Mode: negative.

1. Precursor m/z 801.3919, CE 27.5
strong (>30%): 783.3812 [C39H59O16- loss of H2O] 59.0138 [C2H3O2-] 801.3922 [C39H61O17- (precursor)] 233.1548 [C15H21O2-] 71.0139 [C3H3O2-] 171.1029 [C9H15O3-] 403.2489 [C24H35O5-] 89.0245 [C3H5O3-]
medium (5-30%): 101.0245 [C4H5O3-] 397.1353 [C15H25O12-] 249.1498 [C15H21O3-] 125.0973 [C8H13O-] 385.2387 [C24H33O4-] 113.0246 [C5H5O3-] 211.1341 [C12H19O3-] 421.2593 [C24H37O6-] 85.0296 [C4H5O2-] 87.0088 [C3H3O3-] 69.0348 [C4H5O-] 73.0296 [C3H5O2-] 209.1180 [C12H17O3-] 215.1442 [C15H19O-] 125.0242 [C6H5O3-] 97.0297 [C5H5O2-] 179.0559 [C6H11O6-] 784.3843 185.0091 [C7H5O6-] 119.0349 [C4H7O4-]
Best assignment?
Ion formula probably C39H61O17-.

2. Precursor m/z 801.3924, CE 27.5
strong (>30%): 801.3926 [C39H61O17- (precursor)] 783.3812 [C39H59O16- loss of H2O] 59.0138 [C2H3O2-] 71.0139 [C3H3O2-] 171.1028 [C9H15O3-] 233.1549 [C15H21O2-] 89.0246 [C3H5O3-] 403.2494 [C24H35O5-] 249.1495 [C15H21O3-] 101.0245 [C4H5O3-]
medium (5-30%): 397.1362 [C15H25O12-] 385.2389 [C24H33O4-] 113.0246 [C5H5O3-] 421.2604 [C24H37O6-] 69.0347 [C4H5O-] 85.0296 [C4H5O2-] 125.0973 [C8H13O-] 179.0562 [C6H11O6-] 125.0246 [C6H5O3-] 73.0296 [C3H5O2-] 211.1332 209.1183 [C12H17O3-] 87.0088 [C3H3O3-] 161.0461 [C6H9O5-] 205.1599 [C14H21O-] 119.0352 [C4H7O4-] 97.0296 [C5H5O2-] 185.0092 [C7H5O6-]
Best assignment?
Ion formula probably C39H61O17-.

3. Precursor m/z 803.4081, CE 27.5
strong (>30%): 211.1340 [C12H19O3-]
medium (5-30%): 397.1352 [C15H25O12-] 59.0138 [C2H3O2-] 71.0139 [C3H3O2-] 89.0244 [C3H5O3-] 183.1393 [C11H19O2-] 101.0244 [C4H5O3-]
weak (<5%): 113.0247 [C5H5O3-] 415.1462 [C15H27O13-] 61.9883 609.2786 [C27H45O15-]
Best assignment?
Ion C39H63O17-, likely [M-H]- of C39H64O17; structure open.

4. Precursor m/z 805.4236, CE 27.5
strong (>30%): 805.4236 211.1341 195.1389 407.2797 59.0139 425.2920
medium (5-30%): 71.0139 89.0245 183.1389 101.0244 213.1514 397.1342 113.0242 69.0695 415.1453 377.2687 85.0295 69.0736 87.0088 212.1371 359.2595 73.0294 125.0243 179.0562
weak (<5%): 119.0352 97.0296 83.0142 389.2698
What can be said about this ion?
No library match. No formula scored well. Fragments with one fitting formula: 125.0243 C6H5O3-, 119.0352 C4H7O4-, 113.0242 C5H5O3-, 101.0244 C4H5O3-, 97.0296 C5H5O2-, 89.0245 C3H5O3-, 87.0088 C3H3O3-, 85.0295 C4H5O2-, 83.0142 C4H3O2-, 73.0294 C3H5O2-, 71.0139 C3H3O2-, 59.0139 C2H3O2-. Commonly read as 89.0245 (lactate), though other structures fit.

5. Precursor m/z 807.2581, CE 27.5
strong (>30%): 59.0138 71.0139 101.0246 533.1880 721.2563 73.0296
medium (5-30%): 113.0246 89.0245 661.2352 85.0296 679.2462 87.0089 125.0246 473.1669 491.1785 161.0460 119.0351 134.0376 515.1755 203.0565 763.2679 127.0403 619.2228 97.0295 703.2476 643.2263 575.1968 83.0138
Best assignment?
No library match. No formula scored well. Fragments with one fitting formula: 161.0460 C6H9O5-, 127.0403 C6H7O3-, 125.0246 C6H5O3-, 119.0351 C4H7O4-, 113.0246 C5H5O3-, 101.0246 C4H5O3-, 97.0295 C5H5O2-, 89.0245 C3H5O3-, 87.0089 C3H3O3-, 85.0296 C4H5O2-, 83.0138 C4H3O2-, 73.0296 C3H5O2-, 71.0139 C3H3O2-, 59.0138 C2H3O2-. Commonly read as 113.0246 (hexuronic acid or hexose fragment), 89.0245 (lactate), though other structures fit.

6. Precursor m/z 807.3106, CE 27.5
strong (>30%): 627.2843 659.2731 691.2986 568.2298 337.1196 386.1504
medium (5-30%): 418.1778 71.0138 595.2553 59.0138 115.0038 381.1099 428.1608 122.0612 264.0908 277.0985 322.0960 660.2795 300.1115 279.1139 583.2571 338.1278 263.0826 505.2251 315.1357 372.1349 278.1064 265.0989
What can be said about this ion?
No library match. No formula scored well. Fragments with one fitting formula: 122.0612 C7H8NO-, 115.0038 C4H3O4-, 71.0138 C3H3O2-, 59.0138 C2H3O2-.

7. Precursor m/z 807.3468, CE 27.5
strong (>30%): 627.2836 [C35H39N4O7-] 659.2728
medium (5-30%): 691.2985 [C36H43N4O10-] 386.1515 [C23H20N3O3-] 418.1776 [C24H24N3O4-] 568.2306 [C29H34N3O9-] 59.0139 [C2H3O2-] 595.2576 71.0138 [C3H3O2-] 337.1195 [C19H17N2O4-] 122.0613 [C7H8NO-] 264.0902 [C16H12N2O2-•] 428.1618 [C25H22N3O4-] 381.1102 [C20H17N2O6-] 115.0038 [C4H3O4-] 628.2863 372.1338 277.0978 [C17H13N2O2-] 322.0969 358.1574 [C22H20N3O2-] 89.0245 [C3H5O3-] 263.0816 505.2254 338.1270 400.1655 265.0989 [C16H13N2O2-] 807.3470 [C41H51N4O13- (precursor)]
weak (<5%): 101.0246 [C4H5O3-]
What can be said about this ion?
Ion formula probably C41H51N4O13-.

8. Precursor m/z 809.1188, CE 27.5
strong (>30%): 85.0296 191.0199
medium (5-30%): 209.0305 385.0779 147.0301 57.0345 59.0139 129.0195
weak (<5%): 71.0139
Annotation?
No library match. No formula scored well. Fragments with one fitting formula: 147.0301 C5H7O5-, 129.0195 C5H5O4-, 85.0296 C4H5O2-, 59.0139 C2H3O2-, 57.0345 C3H5O-.

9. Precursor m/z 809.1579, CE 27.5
strong (>30%): 167.0351 [C8H7O4-] 111.0089 [C5H3O3-] 123.0454 [C7H7O2-] 235.0614 [C12H11O5-] 129.0195 [C5H5O4-] 279.0511 [C13H11O7-] 83.0139 [C4H3O2-] 108.0218 [C6H4O2-•] 261.0404 [C13H9O6-] 357.0984 [C19H17O7-] 207.0665 [C11H11O4-] 385.0933 [C20H17O8-]
medium (5-30%): 174.0324 [C10H6O3-•] 85.0295 [C4H5O2-] 192.0430 [C10H8O4-•] 189.0558 [C11H9O3-] 233.0455 [C12H9O5-] 152.0116 [C7H4O4-•] 136.0166 [C7H4O3-•] 91.0190 123.0091 124.0168 [C6H4O3-•] 154.9991 57.0345 [C3H5O-] 161.0245 [C9H5O3-] 164.0479 65.0032 [C4HO-]
weak (<5%): 166.0272
What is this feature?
Ion formula probably C38H33O20-.

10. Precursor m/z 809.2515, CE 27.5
strong (>30%): 175.0401 [C10H7O3-] 161.0246 [C9H5O3-] 160.0167 765.2617 [C36H45O18- loss of CO2] 134.0376 [C8H6O2-•] 193.0507 [C10H9O4-] 133.0297 [C8H5O2-]
medium (5-30%): 132.0219 59.0138 [C2H3O2-] 135.0455 [C8H7O2-] 71.0139 [C3H3O2-] 766.2670 113.0246 [C5H5O3-] 179.0353 [C9H7O4-] 131.0350 [C5H7O4-] 149.0611 [C9H9O2-] 162.0278 117.0346 [C8H5O-]
weak (<5%): 89.0245 [C3H5O3-] 101.0243 [C4H5O3-] 73.0295 [C3H5O2-] 176.0437
Best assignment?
Ion C37H45O20-, likely [M-H]- of C37H46O20; structure open.

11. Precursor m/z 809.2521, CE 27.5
strong (>30%): 145.0297 [C9H5O2-] 117.0348 [C8H5O-] 765.2616 [C36H45O18- loss of CO2]
medium (5-30%): 119.0503 [C8H7O-] 163.0402 [C9H7O3-] 59.0139 [C2H3O2-] 71.0139 [C3H3O2-]
weak (<5%): 619.2251 [C27H39O16-]
What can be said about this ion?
Ion C37H45O20-, likely [M-H]- of C37H46O20; structure open.

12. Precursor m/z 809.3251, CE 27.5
strong (>30%): 629.2622 [C33H41O12-] 597.2363 [C32H37O11-]
medium (5-30%): 508.2097 [C29H32O8-•] 59.0138 [C2H3O2-] 611.2522 [C33H39O11-] 161.0248 [C9H5O3-] 422.1721 71.0139 [C3H3O2-] 122.0615 475.1747 615.2435 291.1143 273.0882 133.0297 [C8H5O2-] 474.1645 135.0455 [C8H7O2-] 85.0296 [C4H5O2-] 777.2990 [C38H49O17- loss of CH4O] 175.0405 [C10H7O3-] 630.2675 134.0251 355.1661 179.0350 [C9H7O4-] 295.1093 160.0170 113.0248 [C5H5O3-] 354.1223 89.0245 [C3H5O3-]
Which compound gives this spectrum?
Ion formula probably C39H53O18-.

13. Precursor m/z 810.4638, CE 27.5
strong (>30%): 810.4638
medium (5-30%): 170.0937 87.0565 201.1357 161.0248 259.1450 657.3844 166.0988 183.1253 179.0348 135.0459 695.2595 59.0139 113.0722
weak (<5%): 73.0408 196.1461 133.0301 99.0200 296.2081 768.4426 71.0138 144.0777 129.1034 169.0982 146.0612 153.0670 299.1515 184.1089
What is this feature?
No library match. No formula scored well. Fragments with one fitting formula: 170.0937 C7H12N3O2-, 169.0982 C8H13N2O2-, 166.0988 C8H12N3O-, 153.0670 C7H9N2O2-, 144.0777 C5H10N3O2-, 129.1034 C6H13N2O-, 113.0722 C5H9N2O-, 99.0200 C3H3N2O2-, 87.0565 C3H7N2O-, 73.0408 C2H5N2O-, 71.0138 C3H3O2-, 59.0139 C2H3O2-.

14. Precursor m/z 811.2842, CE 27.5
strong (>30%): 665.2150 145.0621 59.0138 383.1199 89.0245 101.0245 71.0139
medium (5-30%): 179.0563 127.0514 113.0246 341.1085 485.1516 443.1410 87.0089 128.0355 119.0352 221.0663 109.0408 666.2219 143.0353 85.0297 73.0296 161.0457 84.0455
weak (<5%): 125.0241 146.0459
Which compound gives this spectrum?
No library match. No formula scored well. Fragments with one fitting formula: 161.0457 C6H9O5-, 145.0621 C5H9N2O3-, 143.0353 C6H7O4-, 128.0355 C5H6NO3-, 127.0514 C5H7N2O2-, 119.0352 C4H7O4-, 113.0246 C5H5O3-, 109.0408 C5H5N2O-, 101.0245 C4H5O3-, 89.0245 C3H5O3-, 87.0089 C3H3O3-, 85.0297 C4H5O2-, 84.0455 C4H6NO-, 73.0296 C3H5O2-, 71.0139 C3H3O2-, 59.0138 C2H3O2-. Commonly read as 113.0246 (hexuronic acid or hexose fragment), 89.0245 (lactate), though other structures fit.

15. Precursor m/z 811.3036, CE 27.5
strong (>30%): 223.0613 [C11H11O5-] 149.0245 [C8H5O3-] 164.0480 [C9H8O3-•]
medium (5-30%): 121.0297 [C7H5O2-] 205.0507 [C11H9O4-] 190.0273
weak (<5%): 179.0714 [C10H11O3-] 59.0139 [C2H3O2-]
Identity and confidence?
Ion C38H51O19-, likely [M-H]- of C38H52O19; structure open.

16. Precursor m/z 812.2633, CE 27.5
strong (>30%): 161.0246 [C9H5O3-] 133.0297 [C8H5O2-] 812.2625 [C36H46NO20- (precursor)]
medium (5-30%): 135.0454 [C8H7O2-] 113.0246 [C5H5O3-] 179.0350 [C9H7O4-] 85.0296 [C4H5O2-] 71.0139 [C3H3O2-] 59.0139 [C2H3O2-] 650.2307 [C27H40NO17-]
weak (<5%): 89.0245 [C3H5O3-] 132.0222 95.0139 [C5H3O2-]
Best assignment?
Ion formula probably C36H46NO20-.

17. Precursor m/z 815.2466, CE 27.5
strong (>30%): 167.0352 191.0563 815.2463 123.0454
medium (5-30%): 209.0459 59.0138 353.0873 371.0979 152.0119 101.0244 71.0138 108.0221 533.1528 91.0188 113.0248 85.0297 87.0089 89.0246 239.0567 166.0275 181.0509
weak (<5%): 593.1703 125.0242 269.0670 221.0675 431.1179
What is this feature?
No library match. No formula scored well. Fragments with one fitting formula: 123.0454 C7H7O2-, 113.0248 C5H5O3-, 101.0244 C4H5O3-, 89.0246 C3H5O3-, 87.0089 C3H3O3-, 85.0297 C4H5O2-, 71.0138 C3H3O2-, 59.0138 C2H3O2-.

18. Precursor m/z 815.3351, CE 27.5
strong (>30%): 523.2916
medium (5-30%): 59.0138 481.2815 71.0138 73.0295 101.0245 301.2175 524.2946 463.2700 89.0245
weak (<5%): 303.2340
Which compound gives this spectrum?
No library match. No formula scored well. Fragments with one fitting formula: 101.0245 C4H5O3-, 89.0245 C3H5O3-, 73.0295 C3H5O2-, 71.0138 C3H3O2-, 59.0138 C2H3O2-.

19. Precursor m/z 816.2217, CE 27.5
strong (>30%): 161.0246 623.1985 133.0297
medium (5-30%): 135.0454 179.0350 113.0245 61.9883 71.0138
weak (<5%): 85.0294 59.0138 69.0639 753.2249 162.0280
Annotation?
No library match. No formula scored well. Fragments with one fitting formula: 113.0245 C5H5O3-, 71.0138 C3H3O2-.

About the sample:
Source given for the study: Leonurus japonicus
Acquired on: Q Exactive
Dataset: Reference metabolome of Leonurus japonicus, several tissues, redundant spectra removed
